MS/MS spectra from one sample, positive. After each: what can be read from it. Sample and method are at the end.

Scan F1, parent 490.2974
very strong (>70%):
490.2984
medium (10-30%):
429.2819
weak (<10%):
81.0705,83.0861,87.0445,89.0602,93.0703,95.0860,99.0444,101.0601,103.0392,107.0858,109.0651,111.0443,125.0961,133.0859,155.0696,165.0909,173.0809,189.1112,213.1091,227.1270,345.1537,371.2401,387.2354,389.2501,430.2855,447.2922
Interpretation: By mass alone: 111.0443 C6H7O2+, 109.0651 C7H9O+, 107.0858 C8H11+, 103.0392 C4H7O3+, 101.0601 C5H9O2+, 99.0444 C5H7O2+, 95.0860 C7H11+, 93.0703 C7H9+, 89.0602 C4H9O2+, 87.0445 C4H7O2+, 83.0861 C6H11+, 81.0705 C6H9+. Possible markers: 89.0602 (polyethylene glycol unit). No formula scored well. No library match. Retention time: 220 s.

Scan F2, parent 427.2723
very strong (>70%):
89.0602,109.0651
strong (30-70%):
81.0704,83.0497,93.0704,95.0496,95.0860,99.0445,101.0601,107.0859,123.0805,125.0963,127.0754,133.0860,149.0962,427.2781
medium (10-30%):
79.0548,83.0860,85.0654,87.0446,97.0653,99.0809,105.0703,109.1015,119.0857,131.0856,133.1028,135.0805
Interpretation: By mass alone: 131.0856 C10H11+, 119.0857 C9H11+, 109.1015 C8H13+, 109.0651 C7H9O+, 107.0859 C8H11+, 105.0703 C8H9+, 101.0601 C5H9O2+, 99.0809 C6H11O+, 99.0445 C5H7O2+, 97.0653 C6H9O+, 95.0860 C7H11+, 95.0496 C6H7O+, 93.0704 C7H9+, 89.0602 C4H9O2+, 87.0446 C4H7O2+, 85.0654 C5H9O+, 83.0860 C6H11+, 83.0497 C5H7O+, 81.0704 C6H9+, 79.0548 C6H7+. Possible markers: 89.0602 (polyethylene glycol unit). No formula scored well. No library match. Retention time: 221 s.

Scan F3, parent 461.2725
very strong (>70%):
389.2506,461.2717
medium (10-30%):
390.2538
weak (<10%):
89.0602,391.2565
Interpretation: [M+Na]+ of C21H42O9; a weak lead is CCCCCCOCCOCCOCCOCCOCCOCCOCCC(=O)O or something close to it. Likely class: Carboxylic acids and derivatives. Retention time: 221 s.
Structure candidates for C21H42O9 [M+Na]+, most likely first: CCCCCCOCCOCCOCCOCCOCCOCCOCCC(=O)O (38%); CC(O)COC(C)COC(C)COC(C)COC(C)COC(C)COCCC(=O)O (17%); CC(O)COC(C)COC(C)COC(C)COC(C)COC(C)COC(C)C(=O)O (in silico) (3%); something else (42%)
Fragment ions: 389.2506: C18H38NaO7+ (loss of C3H4O2); 461.2717: C21H42NaO9+ (precursor)

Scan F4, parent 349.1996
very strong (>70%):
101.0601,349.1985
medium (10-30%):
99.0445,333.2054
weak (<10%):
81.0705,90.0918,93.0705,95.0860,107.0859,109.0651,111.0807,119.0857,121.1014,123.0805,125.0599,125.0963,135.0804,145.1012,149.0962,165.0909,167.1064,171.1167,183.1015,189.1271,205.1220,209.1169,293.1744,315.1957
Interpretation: Candidate ion formulas, none certain: C20H29O5+ (96% of fragment height). Under C20H29O5+: peaks explained: 293.1744 C17H25O4+, 209.1169 C12H17O3+, 205.1220 C13H17O2+, 189.1271 C13H17O+, 183.1015 C10H15O3+, 171.1167 C13H15+, 167.1064 C10H15O2+, 165.0909 C10H13O2+, 149.0962 C10H13O+, 145.1012 C11H13+, 135.0804 C9H11O+, 125.0599 C7H9O2+, 123.0805 C8H11O+, 121.1014 C9H13+, 119.0857 C9H11+, 111.0807 C7H11O+, 109.0651 C7H9O+, 107.0859 C8H11+, 101.0601 C5H9O2+, 99.0445 C5H7O2+, 95.0860 C7H11+, 93.0705 C7H9+, 81.0705 C6H9+. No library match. Retention time: 220 s.

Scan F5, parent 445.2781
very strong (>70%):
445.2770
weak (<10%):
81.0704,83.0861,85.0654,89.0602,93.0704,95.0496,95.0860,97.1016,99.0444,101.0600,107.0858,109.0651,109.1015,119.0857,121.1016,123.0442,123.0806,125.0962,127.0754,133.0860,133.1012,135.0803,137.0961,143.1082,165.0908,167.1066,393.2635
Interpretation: Best ion formula, uncertain: C21H42NaO8+. This ion alone may not settle the call. Retention time: 222 s.
Fragment ions: 81.0704: C6H9+; 83.0861: C6H11+; 85.0654: C5H9O+; 89.0602: C4H9O2+; 93.0704: C7H9+; 95.0496: C6H7O+; 95.0860: C7H11+; 97.1016: C7H13+; 99.0444: C5H7O2+; 101.0600: C5H9O2+; 107.0858: C8H11+; 109.0651: C7H9O+; 109.1015: C8H13+; 119.0857: C9H11+; 121.1016: C9H13+; 123.0442: C7H7O2+; 123.0806: C8H11O+; 127.0754: C7H11O2+; 135.0803: C9H11O+; 137.0961: C9H13O+; 165.0908: C10H13O2+; 167.1066: C10H15O2+; 445.2770: C21H42NaO8+ (precursor)

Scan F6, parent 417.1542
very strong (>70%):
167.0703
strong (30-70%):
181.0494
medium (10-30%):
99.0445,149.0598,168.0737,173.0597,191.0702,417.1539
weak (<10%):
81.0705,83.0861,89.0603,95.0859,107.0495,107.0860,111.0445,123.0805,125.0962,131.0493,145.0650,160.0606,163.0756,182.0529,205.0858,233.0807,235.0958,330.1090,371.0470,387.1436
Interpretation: Likely formula C22H24O8 ([M+H]+, ion C22H25O8+). Retention time: 220 s.
Structure candidates, most likely first: COc1cc(C2OCC3C(c4cc(OC)c5c(c4)OCO5)OCC23)cc(OC)c1O as [M+H]+ (7%); COc1cc(C2OCC3C(c4cc(OC)c(O)c(OC)c4)OCC23)cc(C=O)c1O as [M+H]+ (4%); Ciwujiatone, COc1cc(C(=O)C2COC(c3cc(OC)c(O)c(OC)c3)C2CO)cc(OC)c1O as [M+H-H2O]+ (4%); 1-Acetoxypinoresinol, COc1cc(C2OCC3(OC(C)=O)C(c4ccc(O)c(OC)c4)OCC23)ccc1O as [M+H]+ (4%); something else (81%)
Fragment ions: 81.0705: C6H9+; 83.0861: C6H11+; 89.0603: C4H9O2+; 95.0859: C7H11+; 99.0445: C5H7O2+; 107.0495: C7H7O+; 107.0860: C8H11+; 111.0445: C6H7O2+; 123.0805: C8H11O+; 131.0493: C9H7O+; 145.0650: C10H9O+; 149.0598: C9H9O2+; 163.0756: C10H11O2+; 167.0703: C9H11O3+; 173.0597: C11H9O2+; 181.0494: C9H9O4+; 191.0702: C11H11O3+; 205.0858: C12H13O3+; 233.0807: C13H13O4+ (loss of C9H12O4); 235.0958: C13H15O4+ (loss of C9H10O4); 387.1436: C21H23O7+ (loss of CH2O); 417.1539: C22H25O8+ (precursor)

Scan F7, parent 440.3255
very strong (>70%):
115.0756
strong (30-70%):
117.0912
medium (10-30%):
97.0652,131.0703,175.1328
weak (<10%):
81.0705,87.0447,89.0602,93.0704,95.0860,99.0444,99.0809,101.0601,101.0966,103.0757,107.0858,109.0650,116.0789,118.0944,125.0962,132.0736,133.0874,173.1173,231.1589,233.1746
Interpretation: By mass alone: 117.0912 C6H13O2+, 115.0756 C6H11O2+, 103.0757 C5H11O2+, 97.0652 C6H9O+, 89.0602 C4H9O2+. No formula scored well. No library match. Retention time: 222 s.

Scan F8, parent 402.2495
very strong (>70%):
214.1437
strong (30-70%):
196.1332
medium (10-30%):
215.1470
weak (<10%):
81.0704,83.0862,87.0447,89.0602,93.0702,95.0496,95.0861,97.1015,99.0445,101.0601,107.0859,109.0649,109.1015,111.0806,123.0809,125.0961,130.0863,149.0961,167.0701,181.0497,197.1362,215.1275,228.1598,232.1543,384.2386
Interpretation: Likely formula C20H35NO7 ([M+H]+, ion C20H36NO7+). Retention time: 221 s.
Structure candidates for C20H35NO7 [M+H]+, most likely first: O=C(O)CCCCCCCC(=O)NCCOC(=O)CCCCCCCC(=O)O (in silico) (14%); something else (86%)
Fragment ions: 81.0704: C6H9+; 83.0862: C6H11+; 95.0861: C7H11+; 99.0445: C5H7O2+; 167.0701: C9H11O3+; 196.1332: C11H18NO2+; 214.1437: C11H20NO3+ (loss of C9H16O4); 215.1275: C11H19O4+ (loss of C9H17NO3); 232.1543: C11H22NO4+ (loss of C9H14O3); 384.2386: C20H34NO6+ (loss of H2O)

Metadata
Organism: Homo sapiens
MS platform: Q Exactive
Preparation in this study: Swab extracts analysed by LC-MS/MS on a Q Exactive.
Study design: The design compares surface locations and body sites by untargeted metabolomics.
Sample: material: skin swab
Project: MS Human habitat Group 3
